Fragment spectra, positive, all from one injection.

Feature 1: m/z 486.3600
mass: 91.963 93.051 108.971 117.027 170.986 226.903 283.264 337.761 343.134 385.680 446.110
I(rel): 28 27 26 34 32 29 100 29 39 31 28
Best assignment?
Tentative composition C30H48NO4+. A better scan would help confirm this. Eluted at 29.9 min.

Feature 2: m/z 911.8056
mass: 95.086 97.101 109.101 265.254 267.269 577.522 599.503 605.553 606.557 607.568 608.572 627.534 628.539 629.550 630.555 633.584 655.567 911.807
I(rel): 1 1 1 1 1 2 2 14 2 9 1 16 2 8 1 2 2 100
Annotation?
Likely formula C57H108O6 ([M+Na]+, ion C57H108NaO6+). Likely class: Glycerolipids. Estimated probability 0.87. Eluted at 29.6 min.
Fragment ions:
  911.807 = C57H108NaO6+ precursor
  655.567 = C41H76NaO4+
  627.534 = C39H72NaO4+
  605.553 = C39H73O4+
  599.503 = C37H68NaO4+
  577.522 = C37H69O4+
  267.269 = C18H35O+
  265.254 = C18H33O+
  109.101 = C8H13+
  97.101 = C7H13+
  95.086 = C7H11+

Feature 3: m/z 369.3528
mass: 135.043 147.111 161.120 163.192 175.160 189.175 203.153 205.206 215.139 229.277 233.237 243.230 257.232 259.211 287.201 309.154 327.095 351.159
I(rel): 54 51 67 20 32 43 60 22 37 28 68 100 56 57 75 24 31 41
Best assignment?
Tentative composition C27H45+. A better scan would help confirm this. Eluted at 30.5 min.

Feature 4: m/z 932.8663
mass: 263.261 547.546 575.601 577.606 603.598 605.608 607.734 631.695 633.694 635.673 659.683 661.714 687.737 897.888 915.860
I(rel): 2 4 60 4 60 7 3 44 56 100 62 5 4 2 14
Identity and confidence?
Tentative composition C59H114NO6+. Likely class: Glycerolipids. Estimated probability 0.90. Eluted at 29.6 min.
Fragment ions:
  635.673 = C43H87O2+
  633.694 = C44H89O+

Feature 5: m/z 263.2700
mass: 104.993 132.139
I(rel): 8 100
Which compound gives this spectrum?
Tentative composition C14H35N2O2+. Estimated probability 0.74. Eluted at 29.7 min.
Fragment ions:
  132.139 = C7H18NO+ loss of C7H17NO

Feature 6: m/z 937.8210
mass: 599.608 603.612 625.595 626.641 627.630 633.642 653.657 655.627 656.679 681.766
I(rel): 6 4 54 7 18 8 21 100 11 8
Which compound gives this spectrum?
Likely formula C59H110O6 ([M+Na]+, ion C59H110NaO6+). Likely class: Glycerolipids. A better scan would help confirm this. Estimated probability 0.87. Eluted at 29.5 min.
Fragment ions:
  655.627 = C41H83O5+
  653.657 = C44H86NaO+
  627.630 = C40H83O4+
  625.595 = C43H77O2+

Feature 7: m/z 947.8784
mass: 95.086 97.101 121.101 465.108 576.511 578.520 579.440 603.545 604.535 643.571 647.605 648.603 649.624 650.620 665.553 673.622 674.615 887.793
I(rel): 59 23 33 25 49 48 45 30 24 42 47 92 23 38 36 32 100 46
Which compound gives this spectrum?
By mass alone: 121.101 C9H13+, 97.101 C7H13+, 95.086 C7H11+. No formula scored well. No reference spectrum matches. Eluted at 29.5 min.

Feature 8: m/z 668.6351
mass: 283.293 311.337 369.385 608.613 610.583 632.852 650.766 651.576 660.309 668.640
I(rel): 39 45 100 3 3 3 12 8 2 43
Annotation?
Tentative composition C45H82NO2+. A better scan would help confirm this. Much of the strong signal is not assigned to this ion. Eluted at 29.2 min.

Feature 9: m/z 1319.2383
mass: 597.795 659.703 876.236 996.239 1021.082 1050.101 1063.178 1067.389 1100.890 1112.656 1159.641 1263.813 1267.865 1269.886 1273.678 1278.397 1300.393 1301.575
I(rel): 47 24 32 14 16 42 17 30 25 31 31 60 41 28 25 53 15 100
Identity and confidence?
Tentative composition C90H160NO4+. This ion alone may not settle the call. Eluted at 29.3 min.

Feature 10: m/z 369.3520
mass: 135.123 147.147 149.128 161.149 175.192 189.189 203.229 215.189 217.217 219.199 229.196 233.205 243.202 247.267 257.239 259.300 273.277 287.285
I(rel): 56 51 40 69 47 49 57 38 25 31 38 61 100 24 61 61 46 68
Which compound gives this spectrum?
Tentative composition C27H45+. A better scan would help confirm this. Much of the strong signal is not assigned to this ion. Eluted at 29.4 min.

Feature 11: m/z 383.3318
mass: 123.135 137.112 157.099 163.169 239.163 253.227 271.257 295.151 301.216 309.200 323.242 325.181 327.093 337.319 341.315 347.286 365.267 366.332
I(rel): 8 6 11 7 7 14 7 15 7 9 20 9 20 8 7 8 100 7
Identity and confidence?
Tentative composition C27H43O+. A better scan would help confirm this. Eluted at 30.0 min.

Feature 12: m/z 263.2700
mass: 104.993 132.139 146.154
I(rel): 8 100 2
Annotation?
Tentative composition C14H35N2O2+. Estimated probability 0.74. Eluted at 30.0 min.
Fragment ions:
  132.139 = C7H18NO+ loss of C7H17NO

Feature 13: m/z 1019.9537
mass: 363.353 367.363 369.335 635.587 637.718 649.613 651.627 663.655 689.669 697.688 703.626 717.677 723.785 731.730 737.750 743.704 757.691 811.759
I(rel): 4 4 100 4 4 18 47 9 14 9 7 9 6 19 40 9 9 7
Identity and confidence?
Tentative composition C72H123O2+. A better scan would help confirm this. Much of the strong signal is not assigned to this ion. Eluted at 29.3 min.

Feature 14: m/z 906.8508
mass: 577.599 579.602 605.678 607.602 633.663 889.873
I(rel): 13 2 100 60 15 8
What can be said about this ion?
Tentative composition C57H112NO6+. A better scan would help confirm this. Eluted at 29.6 min.

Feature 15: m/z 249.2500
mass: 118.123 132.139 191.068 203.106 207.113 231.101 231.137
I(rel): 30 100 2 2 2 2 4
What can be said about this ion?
No formula scored well. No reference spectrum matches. Eluted at 30.0 min.

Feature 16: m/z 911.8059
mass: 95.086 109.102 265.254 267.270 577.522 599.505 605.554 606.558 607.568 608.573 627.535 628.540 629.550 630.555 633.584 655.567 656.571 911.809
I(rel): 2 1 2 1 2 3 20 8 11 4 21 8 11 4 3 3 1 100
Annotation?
Likely formula C57H108O6 ([M+Na]+, ion C57H108NaO6+). Likely class: Glycerolipids. Estimated probability 0.87. Eluted at 29.4 min.
Fragment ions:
  911.809 = C57H108NaO6+ precursor
  655.567 = C41H76NaO4+
  627.535 = C39H72NaO4+
  605.554 = C39H73O4+
  599.505 = C37H68NaO4+
  577.522 = C37H69O4+
  267.270 = C18H35O+
  265.254 = C18H33O+
  109.102 = C8H13+
  95.086 = C7H11+

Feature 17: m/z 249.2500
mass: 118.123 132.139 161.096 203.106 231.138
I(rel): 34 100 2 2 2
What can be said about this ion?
No formula scored well. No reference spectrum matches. Eluted at 29.8 min.

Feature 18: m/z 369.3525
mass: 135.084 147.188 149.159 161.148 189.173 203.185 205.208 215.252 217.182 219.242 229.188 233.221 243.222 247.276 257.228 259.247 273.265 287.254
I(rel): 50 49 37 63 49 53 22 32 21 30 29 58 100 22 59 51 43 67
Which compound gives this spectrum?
Composition C27H45+; not identified further. A better scan would help confirm this. Much of the strong signal is not assigned to this ion. Eluted at 29.6 min.

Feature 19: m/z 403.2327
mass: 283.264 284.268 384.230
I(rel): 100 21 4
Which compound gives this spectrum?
Tentative composition C20H35O8+. Estimated probability 0.55. Eluted at 29.8 min.

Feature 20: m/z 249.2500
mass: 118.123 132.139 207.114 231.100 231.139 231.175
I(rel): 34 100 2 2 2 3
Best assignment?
No formula scored well. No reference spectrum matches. Eluted at 30.1 min.

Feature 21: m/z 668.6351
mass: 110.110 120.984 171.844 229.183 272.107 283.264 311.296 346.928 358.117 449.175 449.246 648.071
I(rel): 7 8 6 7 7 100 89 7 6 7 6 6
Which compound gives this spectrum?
Tentatively the lipid CE 18:1 (C45H78O2, [M+NH4]+). Estimated probability 0.58. Eluted at 29.4 min.
Fragment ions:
  311.296 = C20H39O2+
  283.264 = C18H35O2+

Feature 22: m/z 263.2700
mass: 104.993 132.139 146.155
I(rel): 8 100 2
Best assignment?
Tentative composition C14H35N2O2+. Estimated probability 0.74. Eluted at 30.5 min.
Fragment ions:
  132.139 = C7H18NO+ loss of C7H17NO

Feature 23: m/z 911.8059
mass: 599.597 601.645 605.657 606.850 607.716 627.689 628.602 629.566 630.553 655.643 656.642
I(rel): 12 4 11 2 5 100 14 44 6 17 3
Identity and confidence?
Composition C57H108NaO6+; not identified further. A better scan would help confirm this. Eluted at 29.4 min.

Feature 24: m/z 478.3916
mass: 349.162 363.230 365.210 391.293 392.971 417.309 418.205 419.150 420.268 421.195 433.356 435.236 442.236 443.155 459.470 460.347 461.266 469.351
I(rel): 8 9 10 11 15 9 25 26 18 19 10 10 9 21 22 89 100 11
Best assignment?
Tentative composition C29H52NO4+. A better scan would help confirm this. Eluted at 30.1 min.

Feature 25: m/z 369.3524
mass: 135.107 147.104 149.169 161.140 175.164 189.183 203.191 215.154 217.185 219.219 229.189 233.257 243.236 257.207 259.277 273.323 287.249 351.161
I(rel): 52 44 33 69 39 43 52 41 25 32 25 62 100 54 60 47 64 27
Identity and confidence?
Tentative composition C27H45+. A better scan would help confirm this. Much of the strong signal is not assigned to this ion. Eluted at 29.7 min.

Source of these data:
Mass spectrometer: LTQ Velos ETD
Sample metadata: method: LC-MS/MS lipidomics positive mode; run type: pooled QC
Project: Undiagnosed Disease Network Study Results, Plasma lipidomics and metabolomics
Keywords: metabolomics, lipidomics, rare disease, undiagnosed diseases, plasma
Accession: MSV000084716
